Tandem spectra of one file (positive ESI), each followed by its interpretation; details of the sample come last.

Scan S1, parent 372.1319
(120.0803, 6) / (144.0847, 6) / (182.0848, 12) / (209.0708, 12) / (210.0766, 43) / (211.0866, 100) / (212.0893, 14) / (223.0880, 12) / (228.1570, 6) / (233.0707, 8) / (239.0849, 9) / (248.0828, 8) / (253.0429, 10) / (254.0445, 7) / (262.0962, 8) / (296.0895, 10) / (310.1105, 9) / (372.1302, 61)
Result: [M+H]+ of C20H16F3N3O; best candidate, uncertain: O=C(Nc1cccc(C(F)(F)F)c1)c1ccccc1NCc1ccncc1. This scan alone may not settle the call. Eluted at 2.8 min.
Peaks:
  m/z 120.0803 C8H10N+
  m/z 182.0848 C9H11FN2O+•
  m/z 209.0708 C13H9N2O+
  m/z 211.0866 C13H11N2O+
  m/z 233.0707 C15H9N2O+
  m/z 248.0828 C15H10N3O+
  m/z 262.0962 C16H12N3O+
  m/z 296.0895 C18H12F2NO+ (C2H5FN2 lost)
  m/z 372.1302 precursor
Chance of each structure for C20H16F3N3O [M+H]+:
  O=C(Nc1cccc(C(F)(F)F)c1)c1ccccc1NCc1ccncc1 0.64
  other 0.36

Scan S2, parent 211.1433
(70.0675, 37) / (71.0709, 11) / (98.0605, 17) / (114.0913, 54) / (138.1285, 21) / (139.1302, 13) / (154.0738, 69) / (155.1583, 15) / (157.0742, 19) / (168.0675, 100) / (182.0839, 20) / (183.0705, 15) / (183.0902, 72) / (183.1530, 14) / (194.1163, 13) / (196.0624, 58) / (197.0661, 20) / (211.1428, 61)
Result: Ion formula C11H19N2O2+; adduct and structure open. Eluted at 2.8 min.

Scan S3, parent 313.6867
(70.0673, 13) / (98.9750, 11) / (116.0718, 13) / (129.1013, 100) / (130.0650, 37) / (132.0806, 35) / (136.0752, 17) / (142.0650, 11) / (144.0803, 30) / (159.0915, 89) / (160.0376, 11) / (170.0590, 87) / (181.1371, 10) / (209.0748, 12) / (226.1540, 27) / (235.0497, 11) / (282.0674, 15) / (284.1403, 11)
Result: No annotation. Eluted at 2.9 min.

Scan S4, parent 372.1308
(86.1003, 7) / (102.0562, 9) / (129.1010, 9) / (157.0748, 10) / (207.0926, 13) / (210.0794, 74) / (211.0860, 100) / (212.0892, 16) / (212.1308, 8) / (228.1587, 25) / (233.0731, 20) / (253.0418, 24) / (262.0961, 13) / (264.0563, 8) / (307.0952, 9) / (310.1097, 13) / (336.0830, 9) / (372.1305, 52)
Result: Likely O=C(Nc1cccc(C(F)(F)F)c1)c1ccccc1NCc1ccncc1 (C20H16F3N3O, [M+H]+). Eluted at 2.9 min.
Peaks:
  m/z 129.1010 C6H13N2O+
  m/z 157.0748 C10H9N2+
  m/z 210.0794 C13H10N2O+•
  m/z 211.0860 C13H11N2O+ (*C(=O)c1ccccc1NCc1ccncc1)
  m/z 264.0563 C15H7FN3O+
  m/z 372.1305 precursor
Chance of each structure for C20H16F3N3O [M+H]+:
  O=C(Nc1cccc(C(F)(F)F)c1)c1ccccc1NCc1ccncc1 0.70
  other 0.30

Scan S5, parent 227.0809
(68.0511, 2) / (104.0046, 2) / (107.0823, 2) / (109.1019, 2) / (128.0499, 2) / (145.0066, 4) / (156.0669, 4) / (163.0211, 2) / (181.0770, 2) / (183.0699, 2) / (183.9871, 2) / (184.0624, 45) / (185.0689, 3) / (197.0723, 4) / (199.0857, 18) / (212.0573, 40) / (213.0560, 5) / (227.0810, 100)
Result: Likely formula C13H10N2O2 ([M+H]+, ion C13H11N2O2+). This scan alone may not settle the call. Eluted at 2.9 min.
Peaks:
  m/z 184.0624 C11H8N2O+•
  m/z 199.0857 C12H11N2O+ (CO lost)
  m/z 212.0573 C12H8N2O2+•
  m/z 227.0810 precursor

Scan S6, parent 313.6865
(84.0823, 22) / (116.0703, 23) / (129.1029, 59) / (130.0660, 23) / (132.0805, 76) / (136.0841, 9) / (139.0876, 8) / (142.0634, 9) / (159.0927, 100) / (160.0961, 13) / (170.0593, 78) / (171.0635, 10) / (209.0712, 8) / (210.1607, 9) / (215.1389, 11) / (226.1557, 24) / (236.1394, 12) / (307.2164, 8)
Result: Not annotated. Eluted at 3.0 min.

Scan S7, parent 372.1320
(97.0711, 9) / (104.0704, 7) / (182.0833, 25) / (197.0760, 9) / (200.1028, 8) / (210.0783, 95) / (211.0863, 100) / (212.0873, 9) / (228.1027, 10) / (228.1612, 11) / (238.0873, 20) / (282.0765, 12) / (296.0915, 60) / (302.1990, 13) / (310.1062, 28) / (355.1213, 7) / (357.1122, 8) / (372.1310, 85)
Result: [M+H]+ of C20H16F3N3O; best candidate, uncertain: O=C(Nc1cccc(C(F)(F)F)c1)c1ccccc1NCc1ccncc1. This scan alone may not settle the call. Eluted at 3.0 min.
Peaks:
  m/z 182.0833 C12H10N2+•
  m/z 210.0783 C13H10N2O+•
  m/z 211.0863 C13H11N2O+
  m/z 372.1310 precursor
Chance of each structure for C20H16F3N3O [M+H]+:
  O=C(Nc1cccc(C(F)(F)F)c1)c1ccccc1NCc1ccncc1 0.63
  other 0.37

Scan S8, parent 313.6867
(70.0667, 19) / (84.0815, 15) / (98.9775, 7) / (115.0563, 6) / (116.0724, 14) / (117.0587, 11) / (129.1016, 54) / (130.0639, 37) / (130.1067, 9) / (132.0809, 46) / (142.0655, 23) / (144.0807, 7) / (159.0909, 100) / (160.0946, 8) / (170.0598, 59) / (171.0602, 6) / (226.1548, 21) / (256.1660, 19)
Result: Small ions: 84.0815 C5H10N+. Eluted at 3.0 min.

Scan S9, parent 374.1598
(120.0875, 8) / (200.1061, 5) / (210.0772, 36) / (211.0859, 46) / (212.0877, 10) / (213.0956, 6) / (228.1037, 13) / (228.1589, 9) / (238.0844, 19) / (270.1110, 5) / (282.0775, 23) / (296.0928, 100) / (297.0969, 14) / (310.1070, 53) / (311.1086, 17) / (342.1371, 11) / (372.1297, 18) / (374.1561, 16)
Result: Ion formula probably C20H24NO6+. Eluted at 3.0 min.

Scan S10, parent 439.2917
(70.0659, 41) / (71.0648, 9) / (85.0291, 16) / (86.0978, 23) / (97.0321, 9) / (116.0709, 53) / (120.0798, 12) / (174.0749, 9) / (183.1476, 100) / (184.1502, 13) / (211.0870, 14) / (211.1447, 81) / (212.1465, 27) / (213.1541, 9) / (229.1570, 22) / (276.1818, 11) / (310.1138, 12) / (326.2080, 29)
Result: Ion formula probably C22H39N4O5+. This scan alone may not settle the call. Eluted at 3.0 min.
Peaks:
  m/z 70.0659 C4H8N+
  m/z 85.0291 C4H5O2+
  m/z 116.0709 C5H10NO2+
  m/z 120.0798 C8H10N+
  m/z 174.0749 C7H12NO4+
  m/z 211.0870 C13H11N2O+
  m/z 211.1447 C11H19N2O2+
  m/z 276.1818 C13H26NO5+
  m/z 326.2080 C16H28N3O4+

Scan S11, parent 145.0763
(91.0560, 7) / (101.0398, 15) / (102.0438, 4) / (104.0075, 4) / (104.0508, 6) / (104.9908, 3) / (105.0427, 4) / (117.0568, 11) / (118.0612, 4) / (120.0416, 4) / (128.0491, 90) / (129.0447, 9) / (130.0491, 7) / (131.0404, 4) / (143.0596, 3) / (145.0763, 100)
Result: Likely formula C9H8N2 ([M+H]+, ion C9H9N2+). This scan alone may not settle the call. Eluted at 3.0 min.
Peaks:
  m/z 117.0568 C8H7N+•
  m/z 128.0491 C9H6N+ (NH3 lost)
  m/z 129.0447 C8H5N2+ (CH4 lost)
  m/z 145.0763 precursor
Chance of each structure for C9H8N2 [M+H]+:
  2-aminoquinoline, Nc1ccc2ccccc2n1 0.12
  isoquinolin-1-amine, Nc1nccc2ccccc12 0.05
  other 0.83

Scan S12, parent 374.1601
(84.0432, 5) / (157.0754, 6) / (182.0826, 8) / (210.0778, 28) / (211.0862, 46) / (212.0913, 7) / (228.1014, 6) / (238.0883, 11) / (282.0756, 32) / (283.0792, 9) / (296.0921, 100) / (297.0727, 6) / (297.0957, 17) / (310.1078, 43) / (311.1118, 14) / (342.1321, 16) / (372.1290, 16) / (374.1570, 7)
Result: Ion formula probably C20H24NO6+. Eluted at 3.1 min.

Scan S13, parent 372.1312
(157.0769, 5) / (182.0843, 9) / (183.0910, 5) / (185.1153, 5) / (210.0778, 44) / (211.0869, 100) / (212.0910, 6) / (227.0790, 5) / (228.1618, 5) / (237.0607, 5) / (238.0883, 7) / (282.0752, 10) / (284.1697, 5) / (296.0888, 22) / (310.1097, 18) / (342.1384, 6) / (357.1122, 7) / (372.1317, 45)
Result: Ion formula probably C20H17F3N3O+. Eluted at 3.2 min.
Peaks:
  m/z 157.0769 C7H10FN2O+
  m/z 183.0910 C12H11N2+
  m/z 210.0778 C13H10N2O+•
  m/z 211.0869 C13H11N2O+
  m/z 227.0790 C11H10F3N2+
  m/z 296.0888 C18H12F2NO+ (C2H5FN2 lost)
  m/z 372.1317 precursor
Chance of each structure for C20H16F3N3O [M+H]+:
  O=C(Nc1cccc(C(F)(F)F)c1)c1ccccc1NCc1ccncc1 0.48
  other 0.52

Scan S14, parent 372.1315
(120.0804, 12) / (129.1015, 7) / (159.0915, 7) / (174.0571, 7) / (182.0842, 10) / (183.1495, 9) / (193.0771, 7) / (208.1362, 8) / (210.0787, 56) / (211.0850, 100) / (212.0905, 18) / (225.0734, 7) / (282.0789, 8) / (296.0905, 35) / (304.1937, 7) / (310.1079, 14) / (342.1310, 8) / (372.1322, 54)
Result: [M+H]+ of C20H16F3N3O; best candidate, uncertain: O=C(Nc1cccc(C(F)(F)F)c1)c1ccccc1NCc1ccncc1. This scan alone may not settle the call. Eluted at 3.2 min.
Peaks:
  m/z 120.0804 C8H10N+
  m/z 129.1015 C6H13N2O+
  m/z 159.0915 C10H11N2+
  m/z 193.0771 C10H10FN2O+
  m/z 210.0787 C13H10N2O+•
  m/z 211.0850 C13H11N2O+
  m/z 372.1322 precursor
Chance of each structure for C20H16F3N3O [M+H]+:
  O=C(Nc1cccc(C(F)(F)F)c1)c1ccccc1NCc1ccncc1 0.62
  other 0.38

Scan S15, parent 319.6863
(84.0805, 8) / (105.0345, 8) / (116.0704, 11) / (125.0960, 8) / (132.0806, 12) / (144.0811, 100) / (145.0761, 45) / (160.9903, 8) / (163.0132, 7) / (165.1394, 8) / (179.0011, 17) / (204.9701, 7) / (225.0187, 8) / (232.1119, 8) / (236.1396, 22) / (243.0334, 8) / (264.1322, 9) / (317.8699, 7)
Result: Small ions: 116.0704 C5H10NO2+, 84.0805 C5H10N+. Eluted at 3.2 min.

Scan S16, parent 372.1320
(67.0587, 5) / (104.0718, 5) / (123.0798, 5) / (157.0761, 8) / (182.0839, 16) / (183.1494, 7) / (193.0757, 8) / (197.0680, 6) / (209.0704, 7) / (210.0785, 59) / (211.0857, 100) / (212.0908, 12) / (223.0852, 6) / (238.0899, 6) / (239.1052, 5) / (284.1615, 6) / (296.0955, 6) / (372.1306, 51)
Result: [M+H]+ of C20H16F3N3O; best candidate, uncertain: O=C(Nc1cccc(C(F)(F)F)c1)c1ccccc1NCc1ccncc1. This scan alone may not settle the call. Eluted at 3.2 min.
Peaks:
  m/z 123.0798 C8H11O+
  m/z 209.0704 C13H9N2O+
  m/z 210.0785 C13H10N2O+•
  m/z 211.0857 C13H11N2O+
  m/z 223.0852 C14H11N2O+
  m/z 372.1306 precursor
Chance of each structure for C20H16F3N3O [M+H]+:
  O=C(Nc1cccc(C(F)(F)F)c1)c1ccccc1NCc1ccncc1 0.56
  other 0.44

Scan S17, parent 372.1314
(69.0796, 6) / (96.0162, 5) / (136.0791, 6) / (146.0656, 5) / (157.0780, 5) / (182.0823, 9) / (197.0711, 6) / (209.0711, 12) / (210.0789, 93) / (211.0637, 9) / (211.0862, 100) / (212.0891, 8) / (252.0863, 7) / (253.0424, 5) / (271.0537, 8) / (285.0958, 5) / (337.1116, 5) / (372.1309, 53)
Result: [M+H]+ of C20H16F3N3O; best candidate, uncertain: O=C(Nc1cccc(C(F)(F)F)c1)c1ccccc1NCc1ccncc1. This scan alone may not settle the call. Eluted at 3.3 min.
Peaks:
  m/z 197.0711 C12H9N2O+
  m/z 209.0711 C13H9N2O+
  m/z 210.0789 C13H10N2O+•
  m/z 211.0862 C13H11N2O+
  m/z 372.1309 precursor
Chance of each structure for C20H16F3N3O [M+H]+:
  O=C(Nc1cccc(C(F)(F)F)c1)c1ccccc1NCc1ccncc1 0.57
  other 0.43

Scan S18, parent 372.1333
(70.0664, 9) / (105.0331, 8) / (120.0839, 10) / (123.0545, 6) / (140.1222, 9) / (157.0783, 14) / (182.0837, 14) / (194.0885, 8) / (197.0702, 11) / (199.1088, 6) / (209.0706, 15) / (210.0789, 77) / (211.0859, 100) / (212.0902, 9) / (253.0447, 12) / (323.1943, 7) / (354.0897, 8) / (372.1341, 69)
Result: Ion formula probably C22H18N3O3+. Eluted at 3.3 min.
Peaks:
  m/z 105.0331 C7H5O+
  m/z 123.0545 C6H7N2O+
  m/z 182.0837 C12H10N2+•
  m/z 197.0702 C12H9N2O+
  m/z 209.0706 C13H9N2O+
  m/z 210.0789 C13H10N2O+•
  m/z 211.0859 C13H11N2O+
  m/z 372.1341 precursor
Chance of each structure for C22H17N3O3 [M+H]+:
  N-(2-oxochromen-3-yl)-2-(pyridin-4-ylmethylamino)benzamide, O=C(Nc1cc2ccccc2oc1=O)c1ccccc1NCc1ccncc1 0.16
  other 0.84

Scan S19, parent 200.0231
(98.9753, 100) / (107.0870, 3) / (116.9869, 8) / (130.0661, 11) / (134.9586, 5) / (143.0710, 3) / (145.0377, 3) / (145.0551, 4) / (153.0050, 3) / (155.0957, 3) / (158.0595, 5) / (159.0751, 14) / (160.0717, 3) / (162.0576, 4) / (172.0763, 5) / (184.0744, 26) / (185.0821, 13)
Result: Reads as calcium adduct ion (CaC6H10NO4+). Eluted at 3.4 min.

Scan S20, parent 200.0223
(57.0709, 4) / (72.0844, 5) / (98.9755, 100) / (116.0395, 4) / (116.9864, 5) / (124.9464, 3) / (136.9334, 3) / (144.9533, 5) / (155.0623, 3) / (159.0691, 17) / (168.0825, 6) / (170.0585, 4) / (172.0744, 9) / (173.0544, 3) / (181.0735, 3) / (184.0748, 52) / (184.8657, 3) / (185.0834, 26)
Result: Reads as calcium adduct ion (CaC6H10NO4+). Eluted at 3.5 min.

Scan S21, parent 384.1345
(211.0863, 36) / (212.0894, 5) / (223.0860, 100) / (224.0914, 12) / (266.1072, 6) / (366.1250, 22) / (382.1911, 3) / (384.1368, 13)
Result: Ion formula probably C23H18N3O3+. This scan alone may not settle the call. Eluted at 3.5 min.
Peaks:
  m/z 211.0863 C13H11N2O+
  m/z 223.0860 C14H11N2O+
  m/z 366.1250 C23H16N3O2+ (H2O lost)
  m/z 384.1368 precursor

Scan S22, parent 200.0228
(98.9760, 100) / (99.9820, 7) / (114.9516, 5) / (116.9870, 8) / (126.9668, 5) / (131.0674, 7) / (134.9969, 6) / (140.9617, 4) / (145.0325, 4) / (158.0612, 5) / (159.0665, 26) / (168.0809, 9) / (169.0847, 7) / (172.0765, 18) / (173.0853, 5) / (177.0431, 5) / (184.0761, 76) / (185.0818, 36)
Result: Reads as calcium adduct ion (CaC6H10NO4+). Eluted at 3.6 min.

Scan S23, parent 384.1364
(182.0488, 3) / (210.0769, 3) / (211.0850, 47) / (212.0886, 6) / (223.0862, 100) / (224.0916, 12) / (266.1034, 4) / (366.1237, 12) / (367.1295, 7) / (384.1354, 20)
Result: Ranked ion formulas (unconfirmed): C17H20F2N3O5+, score 0.15. Eluted at 3.6 min.

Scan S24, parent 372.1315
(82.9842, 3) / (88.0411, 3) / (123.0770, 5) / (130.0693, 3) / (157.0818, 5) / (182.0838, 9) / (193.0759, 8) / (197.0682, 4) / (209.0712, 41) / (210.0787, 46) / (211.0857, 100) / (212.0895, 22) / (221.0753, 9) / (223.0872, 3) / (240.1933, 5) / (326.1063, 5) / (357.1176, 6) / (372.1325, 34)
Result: [M+H]+ of C20H16F3N3O; best candidate, uncertain: O=C(Nc1cccc(C(F)(F)F)c1)c1ccccc1NCc1ccncc1. This scan alone may not settle the call. Eluted at 3.6 min.
Peaks:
  m/z 157.0818 C9H11F2+
  m/z 209.0712 C13H9N2O+
  m/z 210.0787 C13H10N2O+•
  m/z 211.0857 C13H11N2O+
  m/z 221.0753 C16H10F+
  m/z 372.1325 precursor
Chance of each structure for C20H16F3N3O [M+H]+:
  O=C(Nc1cccc(C(F)(F)F)c1)c1ccccc1NCc1ccncc1 0.61
  other 0.39

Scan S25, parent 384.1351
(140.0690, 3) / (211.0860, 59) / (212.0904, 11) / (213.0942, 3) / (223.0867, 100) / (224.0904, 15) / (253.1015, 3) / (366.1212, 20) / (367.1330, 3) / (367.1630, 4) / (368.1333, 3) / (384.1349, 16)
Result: Ion formula probably C23H18N3O3+. This scan alone may not settle the call. Eluted at 3.6 min.
Peaks:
  m/z 211.0860 C13H11N2O+
  m/z 223.0867 C14H11N2O+
  m/z 366.1212 C23H16N3O2+ (H2O lost)
  m/z 384.1349 precursor

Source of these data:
Organism: Pseudomonas aeruginosa
Mass spectrometer: impact
Preparation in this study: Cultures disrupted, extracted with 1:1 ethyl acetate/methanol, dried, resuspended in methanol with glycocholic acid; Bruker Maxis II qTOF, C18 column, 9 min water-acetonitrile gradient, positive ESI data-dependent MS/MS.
Sample: medium: Romling artificial sputum medium; strain: PAO1; porcine gastric mucin % w/v: 0.5; setting: static 24-well plate, 37 C; time: 72 h
Title: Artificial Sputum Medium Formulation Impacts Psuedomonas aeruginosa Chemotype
